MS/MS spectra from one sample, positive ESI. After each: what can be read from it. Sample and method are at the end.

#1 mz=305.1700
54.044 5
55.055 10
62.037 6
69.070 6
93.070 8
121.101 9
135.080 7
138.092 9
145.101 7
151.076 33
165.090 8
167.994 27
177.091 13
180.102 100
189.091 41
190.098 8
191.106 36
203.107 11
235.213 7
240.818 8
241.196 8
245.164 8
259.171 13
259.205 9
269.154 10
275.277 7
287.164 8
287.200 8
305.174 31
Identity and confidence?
Fragments with one fitting formula: 145.101 C11H13+, 138.092 C8H12NO+, 121.101 C9H13+, 93.070 C7H9+, 69.070 C5H9+, 55.055 C4H7+. Ranked ion formulas (unconfirmed): C13H25N2O6+ 0.32. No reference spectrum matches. Retention 4.5 min.

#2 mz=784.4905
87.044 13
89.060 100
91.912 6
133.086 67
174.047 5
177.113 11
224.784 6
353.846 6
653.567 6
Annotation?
Likely HO-PEG17-OH, OCCOCCOCCOCCOCCOCCOCCOCCOCCOCCOCCOCCOCCOCCOCCOCCOCCO (C34H70O18, [M+NH4]+). Class: Organooxygen compounds. Confidence 0.86. Retention 3.3 min.
Chance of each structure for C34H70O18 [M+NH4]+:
  0.86 HO-PEG17-OH, OCCOCCOCCOCCOCCOCCOCCOCCOCCOCCOCCOCCOCCOCCOCCOCCOCCO
  0.14 other
Peaks:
  m/z 177.113 C8H17O4+ (piece *CCOCCOCCOCCO)
  m/z 133.086 C6H13O3+ (piece *CCOCCOCCO)
  m/z 89.060 C4H9O2+ (piece *CCOCCO)
  m/z 87.044 C4H7O2+

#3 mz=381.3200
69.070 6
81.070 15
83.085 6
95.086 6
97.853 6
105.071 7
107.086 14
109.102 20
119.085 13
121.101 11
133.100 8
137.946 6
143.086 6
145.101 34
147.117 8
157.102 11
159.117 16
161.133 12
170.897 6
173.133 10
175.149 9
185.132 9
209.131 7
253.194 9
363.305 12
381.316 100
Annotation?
Fragments with one fitting formula: 173.133 C13H17+, 161.133 C12H17+, 159.117 C12H15+, 157.102 C12H13+, 147.117 C11H15+, 145.101 C11H13+, 143.086 C11H11+, 121.101 C9H13+, 119.085 C9H11+, 109.102 C8H13+, 107.086 C8H11+, 105.071 C8H9+, 95.086 C7H11+, 83.085 C6H11+, 81.070 C6H9+, 69.070 C5H9+. No confident formula. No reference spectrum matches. Retention 5.0 min.

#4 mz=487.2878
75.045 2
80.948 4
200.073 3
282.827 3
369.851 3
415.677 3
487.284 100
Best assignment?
Ion formula probably C27H44NaO4S+. This ion alone may not settle the call. Retention 6.0 min.

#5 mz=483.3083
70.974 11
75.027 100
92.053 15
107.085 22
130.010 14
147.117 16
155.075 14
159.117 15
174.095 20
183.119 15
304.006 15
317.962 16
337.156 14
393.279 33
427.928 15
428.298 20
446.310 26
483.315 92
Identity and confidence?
Ion formula probably C28H44NaO5+. This ion alone may not settle the call. Retention 4.6 min.

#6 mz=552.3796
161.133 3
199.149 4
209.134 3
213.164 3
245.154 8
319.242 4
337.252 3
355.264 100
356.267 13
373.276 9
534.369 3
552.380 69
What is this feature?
Ion formula probably C33H50N3O4+. Confidence 0.53. Retention 7.4 min.
Peaks:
  m/z 552.380 C33H50N3O4+ (precursor)
  m/z 373.276 C24H37O3+ loss of C9H13N3O
  m/z 355.264 C24H35O2+ loss of C9H15N3O2
  m/z 319.242 C24H31+
  m/z 245.154 C16H21O2+
  m/z 199.149 C15H19+

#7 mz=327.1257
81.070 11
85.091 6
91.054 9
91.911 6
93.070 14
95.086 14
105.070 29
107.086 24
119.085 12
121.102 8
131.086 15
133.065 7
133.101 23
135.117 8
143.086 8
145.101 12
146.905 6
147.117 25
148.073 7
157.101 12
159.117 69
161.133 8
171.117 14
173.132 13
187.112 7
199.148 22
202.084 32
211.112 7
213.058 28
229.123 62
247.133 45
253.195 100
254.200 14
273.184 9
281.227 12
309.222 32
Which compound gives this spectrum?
Ion C16H23O5S+, likely [M+H]+ of C16H22O5S; structure open. This ion alone may not settle the call. Confidence 0.87. Retention 4.2 min.
Peaks:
  m/z 247.133 C15H19O3+ loss of CH4O2S
  m/z 229.123 C15H17O2+ loss of CH6O3S
  m/z 213.058 C10H13O3S+ loss of C6H10O2
  m/z 211.112 C15H15O+ loss of CH8O4S
  m/z 199.148 C15H19+ loss of CH4O5S
  m/z 187.112 C13H15O+ loss of C3H8O4S
  m/z 173.132 C13H17+ loss of C3H6O5S
  m/z 171.117 C13H15+ loss of C3H8O5S
  m/z 161.133 C12H17+ loss of C4H6O5S
  m/z 159.117 C12H15+ loss of C4H8O5S
  m/z 157.101 C12H13+ loss of C4H10O5S
  m/z 147.117 C11H15+ loss of C5H8O5S
  m/z 145.101 C11H13+ loss of C5H10O5S
  m/z 143.086 C11H11+ loss of C5H12O5S
  m/z 135.117 C10H15+ loss of C6H8O5S
  m/z 133.101 C10H13+ loss of C6H10O5S
  m/z 133.065 C9H9O+ loss of C7H14O4S
  m/z 131.086 C10H11+ loss of C6H12O5S
  m/z 121.102 C9H13+
  m/z 119.085 C9H11+
  m/z 107.086 C8H11+
  m/z 105.070 C8H9+
  m/z 95.086 C7H11+
  m/z 93.070 C7H9+
  m/z 91.054 C7H7+
  m/z 81.070 C6H9+

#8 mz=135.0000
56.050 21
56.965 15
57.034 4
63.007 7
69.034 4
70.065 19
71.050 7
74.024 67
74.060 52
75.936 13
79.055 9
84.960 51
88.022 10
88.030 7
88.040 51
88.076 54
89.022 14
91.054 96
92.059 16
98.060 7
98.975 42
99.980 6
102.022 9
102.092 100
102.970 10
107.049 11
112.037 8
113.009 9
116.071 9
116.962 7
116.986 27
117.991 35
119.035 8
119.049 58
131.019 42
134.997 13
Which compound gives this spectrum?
Fragments with one fitting formula: 74.024 C2H4NO2+. No confident formula. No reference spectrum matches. Retention 0.2 min.

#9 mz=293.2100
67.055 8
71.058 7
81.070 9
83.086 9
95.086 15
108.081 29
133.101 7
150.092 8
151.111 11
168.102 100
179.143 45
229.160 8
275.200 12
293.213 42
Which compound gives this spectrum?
Ion formula probably C18H29O3+. This scan alone may not settle the call. Retention 4.6 min.

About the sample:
Organism: Rattus norvegicus
Instrument: Q Exactive
Preparation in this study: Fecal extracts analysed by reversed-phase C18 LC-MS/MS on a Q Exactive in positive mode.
Material: feces
Treatment: prebiotic diet
Setting: chronic disruption of rhythms
Title: ONR Primary - Rat - fecal
